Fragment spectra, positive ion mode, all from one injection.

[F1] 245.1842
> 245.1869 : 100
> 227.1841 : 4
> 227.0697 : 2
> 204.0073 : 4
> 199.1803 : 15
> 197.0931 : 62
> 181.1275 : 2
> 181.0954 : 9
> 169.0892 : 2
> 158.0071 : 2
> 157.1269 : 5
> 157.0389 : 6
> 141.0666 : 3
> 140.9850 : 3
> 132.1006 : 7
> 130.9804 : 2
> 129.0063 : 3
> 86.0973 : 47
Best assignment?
Best ion formula, uncertain: C12H25N2O3+. A better scan would help confirm this. Elutes at 10.5 min.

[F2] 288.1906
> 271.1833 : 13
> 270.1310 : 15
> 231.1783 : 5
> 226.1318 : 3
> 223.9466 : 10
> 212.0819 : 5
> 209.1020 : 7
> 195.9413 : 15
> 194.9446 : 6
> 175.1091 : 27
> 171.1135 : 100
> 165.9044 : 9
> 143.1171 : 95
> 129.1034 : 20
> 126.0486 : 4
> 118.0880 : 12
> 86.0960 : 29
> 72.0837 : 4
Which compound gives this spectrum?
C13H26N3O4+; most likely C13H25N3O4 as [M+H]+. No structure assigned. (p = 0.73). Elutes at 10.6 min.
Annotated peaks: 86.0960: C5H12N+ | 118.0880: C5H12NO2+ | 129.1034: C6H13N2O+ | 143.1171: C7H15N2O+ | 171.1135: C8H15N2O2+ | 175.1091: C7H15N2O3+

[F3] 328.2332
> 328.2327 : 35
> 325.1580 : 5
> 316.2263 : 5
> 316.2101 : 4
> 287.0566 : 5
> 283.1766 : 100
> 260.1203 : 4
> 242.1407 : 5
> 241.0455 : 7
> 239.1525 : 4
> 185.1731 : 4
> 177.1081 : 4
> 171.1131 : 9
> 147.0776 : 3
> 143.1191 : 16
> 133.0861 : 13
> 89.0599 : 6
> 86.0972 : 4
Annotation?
Tentatively CCOCCOCCOCCOCCOCCOCCO (C14H30O7, [M+NH4]+). Likely class: Organooxygen compounds. A better scan would help confirm this. (p = 0.54). Elutes at 11.0 min.
Annotated peaks: 89.0599: C4H9O2+ | 133.0861: C6H13O3+ | 283.1766: C12H27O7+ | 328.2327: C14H34NO7+ precursor
Structure candidates for C14H30O7 [M+NH4]+, most likely first: CCOCCOCCOCCOCCOCCOCCO, p=54% | other, p=46%

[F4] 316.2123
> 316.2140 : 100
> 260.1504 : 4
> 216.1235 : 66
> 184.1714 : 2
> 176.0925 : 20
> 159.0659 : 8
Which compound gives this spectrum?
Tentatively COC(=O)CCC(=O)OCCN1C(C)(C)CC(O)CC1(C)C (C16H29NO5, [M+H]+). (p = 0.64). Elutes at 11.0 min.
Annotated peaks: 159.0659: C7H11O4+ | 176.0925: C7H14NO4+ | 216.1235: C10H18NO4+ | 260.1504: C12H22NO5+ | 316.2140: C16H30NO5+ precursor
Structure candidates for C16H29NO5 [M+H]+, most likely first: COC(=O)CCC(=O)OCCN1C(C)(C)CC(O)CC1(C)C, p=64% | C=C(CC(=O)OC)OOCCN1C(C)(C)CC(O)CC1(C)C, p=6% | COC(=O)CCC(=O)OCCN1C(C)(C)CCC(O)C1(C)C, p=3% | other, p=27%

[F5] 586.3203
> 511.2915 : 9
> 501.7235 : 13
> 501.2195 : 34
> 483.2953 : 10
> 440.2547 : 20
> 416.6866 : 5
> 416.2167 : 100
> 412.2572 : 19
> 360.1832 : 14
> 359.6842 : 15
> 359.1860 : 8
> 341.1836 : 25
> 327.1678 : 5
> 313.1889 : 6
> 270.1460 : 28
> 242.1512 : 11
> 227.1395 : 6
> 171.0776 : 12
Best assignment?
C25H44N7O9+; most likely C25H43N7O9 as [M+H]+. No structure assigned. A better scan would help confirm this. (p = 0.89). Elutes at 11.3 min.
Annotated peaks: 171.0776: C7H11N2O3+ | 227.1395: C11H19N2O3+ | 242.1512: C11H20N3O3+ | 440.2547: C20H34N5O6+ | 483.2953: C22H39N6O6+ | 511.2915: C23H39N6O7+

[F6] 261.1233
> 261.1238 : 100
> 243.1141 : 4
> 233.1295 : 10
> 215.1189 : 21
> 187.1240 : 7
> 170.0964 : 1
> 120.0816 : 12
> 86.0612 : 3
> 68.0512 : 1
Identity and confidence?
[M+H]+ of C14H16N2O3; probably cyclo(-L-Phe-D-6-Hyp), O=C1C(Cc2ccccc2)N=C(O)C2(O)CCCN12 or a near isomer. Likely class: Carboxylic acids and derivatives. (p = 0.73). Elutes at 11.8 min.
Annotated peaks: 86.0612: C4H8NO+ | 120.0816: C8H10N+ | 170.0964: C12H12N+ | 187.1240: C12H15N2+ | 215.1189: C13H15N2O+ | 233.1295: C13H17N2O2+ | 243.1141: C14H15N2O2+ | 261.1238: C14H17N2O3+ precursor
Structure candidates for C14H16N2O3 [M+H]+, most likely first: cyclo(Phe-4-Hyp), O=C1C(Cc2ccccc2)N=C(O)C2CC(O)CN12, p=30% | cyclo(-L-Phe-D-6-Hyp), O=C1C(Cc2ccccc2)N=C(O)C2(O)CCCN12, p=22% | O=C1NC(Cc2ccccc2)C(=O)N2CCC(O)C12, p=8% | 3S-hydroxylcyclo(S-Pro-S-Phe), O=C1NC(Cc2ccccc2)C(=O)N2C(O)CCC12, p=6% | other, p=34%

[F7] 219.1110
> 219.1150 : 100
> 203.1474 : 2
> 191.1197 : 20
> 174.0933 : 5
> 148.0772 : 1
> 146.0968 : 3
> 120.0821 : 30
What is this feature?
C12H15N2O2+; most likely C12H14N2O2 as [M+H]+. No structure assigned. (p = 0.80). Elutes at 11.8 min.
Annotated peaks: 120.0821: C8H10N+ | 146.0968: C10H12N+ | 174.0933: C11H12NO+ | 191.1197: C11H15N2O+ | 219.1150: C12H15N2O2+ precursor
Structure candidates for C12H14N2O2 [M+H]+, most likely first: Cyclo(L-Phe-Ala), CC1NC(=O)C(Cc2ccccc2)NC1=O, p=48% | other, p=52%

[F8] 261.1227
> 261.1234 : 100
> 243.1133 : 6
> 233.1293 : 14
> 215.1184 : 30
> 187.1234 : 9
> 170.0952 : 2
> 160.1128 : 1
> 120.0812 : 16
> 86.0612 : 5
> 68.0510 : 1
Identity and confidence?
[M+H]+ of C14H16N2O3; probably cyclo(-L-Phe-D-6-Hyp), O=C1C(Cc2ccccc2)N=C(O)C2(O)CCCN12 or a near isomer. Likely class: Carboxylic acids and derivatives. (p = 0.73). Elutes at 11.8 min.
Annotated peaks: 86.0612: C4H8NO+ | 120.0812: C8H10N+ | 187.1234: C12H15N2+ | 215.1184: C13H15N2O+ | 233.1293: C13H17N2O2+ | 243.1133: C14H15N2O2+ | 261.1234: C14H17N2O3+ precursor
Structure candidates for C14H16N2O3 [M+H]+, most likely first: cyclo(Phe-4-Hyp), O=C1C(Cc2ccccc2)N=C(O)C2CC(O)CN12, p=30% | cyclo(-L-Phe-D-6-Hyp), O=C1C(Cc2ccccc2)N=C(O)C2(O)CCCN12, p=22% | O=C1NC(Cc2ccccc2)C(=O)N2CCC(O)C12, p=8% | 3S-hydroxylcyclo(S-Pro-S-Phe), O=C1NC(Cc2ccccc2)C(=O)N2C(O)CCC12, p=6% | other, p=34%

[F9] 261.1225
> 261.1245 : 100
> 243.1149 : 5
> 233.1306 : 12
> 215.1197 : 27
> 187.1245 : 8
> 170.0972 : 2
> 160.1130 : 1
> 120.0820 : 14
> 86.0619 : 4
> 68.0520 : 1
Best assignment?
[M+H]+ of C14H16N2O3; probably cyclo(-L-Phe-D-6-Hyp), O=C1C(Cc2ccccc2)N=C(O)C2(O)CCCN12 or a near isomer. (p = 0.73). Elutes at 11.9 min.
Annotated peaks: 86.0619: C4H8NO+ | 120.0820: C8H10N+ | 170.0972: C12H12N+ | 187.1245: C12H15N2+ | 215.1197: C13H15N2O+ | 233.1306: C13H17N2O2+ | 243.1149: C14H15N2O2+ | 261.1245: C14H17N2O3+ precursor
Structure candidates for C14H16N2O3 [M+H]+, most likely first: cyclo(Phe-4-Hyp), O=C1C(Cc2ccccc2)N=C(O)C2CC(O)CN12, p=30% | cyclo(-L-Phe-D-6-Hyp), O=C1C(Cc2ccccc2)N=C(O)C2(O)CCCN12, p=22% | O=C1NC(Cc2ccccc2)C(=O)N2CCC(O)C12, p=8% | 3S-hydroxylcyclo(S-Pro-S-Phe), O=C1NC(Cc2ccccc2)C(=O)N2C(O)CCC12, p=6% | other, p=34%

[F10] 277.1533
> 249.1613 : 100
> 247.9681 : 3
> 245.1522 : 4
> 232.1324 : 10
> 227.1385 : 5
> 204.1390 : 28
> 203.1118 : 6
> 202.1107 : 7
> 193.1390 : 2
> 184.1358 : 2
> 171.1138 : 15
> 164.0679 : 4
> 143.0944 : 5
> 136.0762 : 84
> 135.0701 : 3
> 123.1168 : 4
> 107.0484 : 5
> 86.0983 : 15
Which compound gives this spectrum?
[M+H]+ of C15H20N2O3; a weak lead is Cyclo(Tyr-Leu), CC(C)CC1NC(=O)C(Cc2ccc(O)cc2)NC1=O or something close to it. (p = 0.58). Elutes at 12.4 min.
Annotated peaks: 86.0983: C5H12N+ | 107.0484: C7H7O+ | 123.1168: C9H15+ | 136.0762: C8H10NO+ | 171.1138: C8H15N2O2+ | 204.1390: C13H18NO+ | 227.1385: C11H19N2O3+ | 232.1324: C14H18NO2+ | 249.1613: C14H21N2O2+
Structure candidates for C15H20N2O3 [M+H]+, most likely first: Cyclo(Tyr-Leu), CC(C)CC1NC(=O)C(Cc2ccc(O)cc2)NC1=O, p=19% | CCC(C)C1NC(=O)C(Cc2ccc(O)cc2)NC1=O, p=14% | other, p=67%

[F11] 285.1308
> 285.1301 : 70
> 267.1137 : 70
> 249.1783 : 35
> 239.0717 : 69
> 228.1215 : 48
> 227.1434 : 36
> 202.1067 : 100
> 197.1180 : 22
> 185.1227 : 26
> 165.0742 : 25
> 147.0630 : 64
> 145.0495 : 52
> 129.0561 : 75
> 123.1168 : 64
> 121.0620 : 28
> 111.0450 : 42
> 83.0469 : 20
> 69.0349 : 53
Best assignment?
Best ion formula, uncertain: C14H21O6+. A better scan would help confirm this. Elutes at 12.4 min.

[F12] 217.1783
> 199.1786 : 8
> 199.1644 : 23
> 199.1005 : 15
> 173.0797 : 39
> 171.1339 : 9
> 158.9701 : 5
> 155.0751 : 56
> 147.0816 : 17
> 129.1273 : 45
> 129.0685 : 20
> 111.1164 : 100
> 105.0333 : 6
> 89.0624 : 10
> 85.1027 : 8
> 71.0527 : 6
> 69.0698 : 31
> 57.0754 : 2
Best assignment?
C12H25O3+; most likely C12H24O3 as [M+H]+. No structure assigned. Elutes at 12.7 min.

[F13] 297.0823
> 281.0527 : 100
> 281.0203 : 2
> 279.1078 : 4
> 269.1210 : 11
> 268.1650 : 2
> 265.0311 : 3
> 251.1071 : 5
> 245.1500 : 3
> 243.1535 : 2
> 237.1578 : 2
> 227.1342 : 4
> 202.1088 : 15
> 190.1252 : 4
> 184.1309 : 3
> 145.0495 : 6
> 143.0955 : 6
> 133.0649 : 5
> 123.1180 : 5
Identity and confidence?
Tentatively Fluzinamide, CNC(=O)N1CC(Oc2cccc(C(F)(F)F)c2)C1 (C12H13F3N2O2, [M+Na]+). (p = 0.58). Elutes at 13.2 min.
Annotated peaks: 145.0495: C4H8F3O2+ | 281.0527: C11H9F3N2NaO2+
Structure candidates for C12H13F3N2O2 [M+Na]+, most likely first: Fluzinamide, CNC(=O)N1CC(Oc2cccc(C(F)(F)F)c2)C1, p=58% | other, p=42%

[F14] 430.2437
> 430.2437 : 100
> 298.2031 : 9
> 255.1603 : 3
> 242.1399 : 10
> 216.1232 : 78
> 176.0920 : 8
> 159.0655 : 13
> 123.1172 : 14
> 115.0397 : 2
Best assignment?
Likely COC(=O)CCC(=O)OCCN1C(C)(C)CC(OC(=O)CCC(=O)OC)CC1(C)C (C21H35NO8, [M+H]+). (p = 0.76). Elutes at 13.6 min.
Annotated peaks: 123.1172: C9H15+ | 159.0655: C7H11O4+ (*CCOC(=O)CCC(=O)OC) | 176.0920: C7H14NO4+ | 216.1232: C10H18NO4+ | 242.1399: C12H20NO4+ | 298.2031: C16H28NO4+ | 430.2437: C21H36NO8+ precursor
Structure candidates for C21H35NO8 [M+H]+, most likely first: COC(=O)CCC(=O)OCCN1C(C)(C)CC(OC(=O)CCC(=O)OC)CC1(C)C, p=76% | other, p=24%

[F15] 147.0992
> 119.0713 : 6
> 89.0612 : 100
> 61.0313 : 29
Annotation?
C7H15O3+; most likely C7H14O3 as [M+H]+. No structure assigned. (p = 0.85). Elutes at 13.8 min.
Annotated peaks: 89.0612: C4H9O2+ | 119.0713: C5H11O3+

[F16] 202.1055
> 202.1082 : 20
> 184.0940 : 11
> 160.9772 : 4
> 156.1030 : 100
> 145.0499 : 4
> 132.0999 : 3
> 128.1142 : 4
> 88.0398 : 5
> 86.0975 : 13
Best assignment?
C9H16NO4+; most likely C9H15NO4 as [M+H]+. No structure assigned. (p = 0.89). Elutes at 13.8 min.
Annotated peaks: 86.0975: C5H12N+ | 88.0398: C3H6NO2+ | 145.0499: C6H9O4+ | 156.1030: C8H14NO2+ | 202.1082: C9H16NO4+ precursor

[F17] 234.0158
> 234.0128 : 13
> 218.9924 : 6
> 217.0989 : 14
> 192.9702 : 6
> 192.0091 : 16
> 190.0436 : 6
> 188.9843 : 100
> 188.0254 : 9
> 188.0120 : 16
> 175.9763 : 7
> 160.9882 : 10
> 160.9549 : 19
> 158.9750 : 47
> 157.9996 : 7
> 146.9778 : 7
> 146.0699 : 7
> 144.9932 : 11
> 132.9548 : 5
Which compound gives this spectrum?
Likely inorganic or metal-containing ion. A better scan would help confirm this. (p = 0.65). Elutes at 13.9 min.

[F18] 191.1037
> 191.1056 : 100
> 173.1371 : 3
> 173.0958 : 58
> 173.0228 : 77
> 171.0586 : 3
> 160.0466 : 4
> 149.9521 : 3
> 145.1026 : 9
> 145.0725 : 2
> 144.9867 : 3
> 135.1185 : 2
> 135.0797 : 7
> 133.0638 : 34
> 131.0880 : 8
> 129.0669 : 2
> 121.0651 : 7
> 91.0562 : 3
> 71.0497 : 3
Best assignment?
C12H15O2+; most likely C12H14O2 as [M+H]+. No structure assigned. (p = 0.75). Elutes at 13.9 min.
Annotated peaks: 71.0497: C4H7O+ | 91.0562: C7H7+ | 121.0651: C8H9O+ | 131.0880: C10H11+ | 133.0638: C9H9O+ | 135.0797: C9H11O+ | 145.1026: C11H13+ | 173.0958: C12H13O+ | 191.1056: C12H15O2+ precursor

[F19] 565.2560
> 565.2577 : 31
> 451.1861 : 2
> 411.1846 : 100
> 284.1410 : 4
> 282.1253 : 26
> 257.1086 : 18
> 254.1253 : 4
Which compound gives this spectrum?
Best ion formula, uncertain: C32H33N6O4+. (p = 0.58). Elutes at 13.9 min.
Annotated peaks: 257.1086: C18H13N2+ | 282.1253: C16H16N3O2+ | 565.2577: C32H33N6O4+ precursor
Structure candidates for C32H32N6O4 [M+H]+, most likely first: O=C1NC(Cc2cn(C34CC5C(=O)N6CCCC6C(=O)N5C3Nc3ccccc34)c3ccccc23)C(=O)N2CCCC12 (in silico), p=11% | Iso-naseseazine B, O=C1NC(Cc2c[nH]c3cc(C45CC6C(=O)N7CCCC7C(=O)N6C4Nc4ccccc45)ccc23)C(=O)N2CCCC12, p=8% | other, p=81%

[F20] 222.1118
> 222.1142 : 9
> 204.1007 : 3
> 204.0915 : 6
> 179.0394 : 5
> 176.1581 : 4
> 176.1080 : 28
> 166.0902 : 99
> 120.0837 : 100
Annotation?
The ion is C12H16NO3+. A better scan would help confirm this. Much of the strong signal is not assigned to this ion. Elutes at 14.0 min.

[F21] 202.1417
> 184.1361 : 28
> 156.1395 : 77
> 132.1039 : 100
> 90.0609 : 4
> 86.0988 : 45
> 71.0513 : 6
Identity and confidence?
C10H20NO3+; most likely C10H19NO3 as [M+H]+. No structure assigned. (p = 0.84). Elutes at 14.0 min.
Annotated peaks: 71.0513: C4H7O+ | 132.1039: C6H14NO2+ | 156.1395: C9H18NO+ | 184.1361: C10H18NO2+
Structure candidates for C10H19NO3 [M+H]+, most likely first: 3-methyl-2-(2-methylpropanoylamino)pentanoic acid, CCC(C)C(NC(=O)C(C)C)C(=O)O, p=6% | C4:0 N-Acyl Leucine, CCCC(=O)NC(CC(C)C)C(=O)O, p=4% | other, p=90%

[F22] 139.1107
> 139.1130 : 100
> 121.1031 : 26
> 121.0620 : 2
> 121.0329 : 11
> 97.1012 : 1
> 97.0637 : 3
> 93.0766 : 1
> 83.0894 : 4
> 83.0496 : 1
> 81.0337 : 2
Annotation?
C9H15O+; most likely C9H14O as [M+H]+. No structure assigned. (p = 0.73). Elutes at 14.1 min.
Annotated peaks: 81.0337: C5H5O+ | 97.0637: C6H9O+ | 97.1012: C7H13+ | 121.1031: C9H13+ | 139.1130: C9H15O+ precursor
Structure candidates, most likely first: CC(C)C1C=CC(=O)CC1 as [M+H]+, p=3% | 2-ethenyl-2-methylcyclohexan-1-one, C=CC1(C)CCCCC1=O as [M+H]+, p=3% | 4-(propan-2-yl)cyclohex-3-en-1-one, CC(C)C1=CCC(=O)CC1 as [M+H]+, p=3% | 4-Hydroxynonenal, CCCCCC(O)C=CC=O as [M+H-H2O]+, p=3% | 3,5,6-trimethylcyclohex-3-en-1-one, CC1=CC(C)C(C)C(=O)C1 as [M+H]+, p=3% | other, p=85%

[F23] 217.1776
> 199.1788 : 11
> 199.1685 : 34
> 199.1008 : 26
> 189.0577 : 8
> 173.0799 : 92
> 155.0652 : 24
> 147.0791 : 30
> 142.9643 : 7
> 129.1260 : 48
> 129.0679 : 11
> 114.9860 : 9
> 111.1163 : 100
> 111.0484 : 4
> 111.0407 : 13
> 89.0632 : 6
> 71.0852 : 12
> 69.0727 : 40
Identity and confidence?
C12H25O3+; most likely C12H24O3 as [M+H]+. No structure assigned. Elutes at 14.2 min.

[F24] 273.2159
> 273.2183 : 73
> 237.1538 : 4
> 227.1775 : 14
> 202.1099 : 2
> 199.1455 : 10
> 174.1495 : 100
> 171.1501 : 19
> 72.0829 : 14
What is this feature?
C14H29N2O3+; most likely C14H28N2O3 as [M+H]+. No structure assigned. Likely class: Carboxylic acids and derivatives. (p = 0.76). Elutes at 14.3 min.
Annotated peaks: 72.0829: C4H10N+ | 171.1501: C9H19N2O+ | 174.1495: C9H20NO2+ | 199.1455: C10H19N2O2+ | 227.1775: C12H23N2O2+ | 273.2183: C14H29N2O3+ precursor
Structure candidates for C14H28N2O3 [M+H]+, most likely first: CCCCOC(=O)C(NC(=O)C(N)C(C)C)C(C)C (in silico), p=10% | other, p=90%

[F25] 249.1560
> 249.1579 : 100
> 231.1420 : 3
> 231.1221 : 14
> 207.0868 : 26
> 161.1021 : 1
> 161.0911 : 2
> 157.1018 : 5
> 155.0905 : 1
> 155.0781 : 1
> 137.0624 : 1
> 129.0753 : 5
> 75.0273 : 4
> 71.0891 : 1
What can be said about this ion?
The ion is C12H22N2NaO2+. This ion alone may not settle the call. Elutes at 14.3 min.

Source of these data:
Acquired on: TripleTOF 5600
Sample: material: culture medium; treatment: 1 M NaCl (optimal); method: TripleTOF 5600+ positive, Phenyl-Hexyl nanoLC; run type: medium control
Data set: Untargeted Metabolomics of cell-free extracts from Aspergillus sydowii grown under low- and high-salt conditions
Keywords: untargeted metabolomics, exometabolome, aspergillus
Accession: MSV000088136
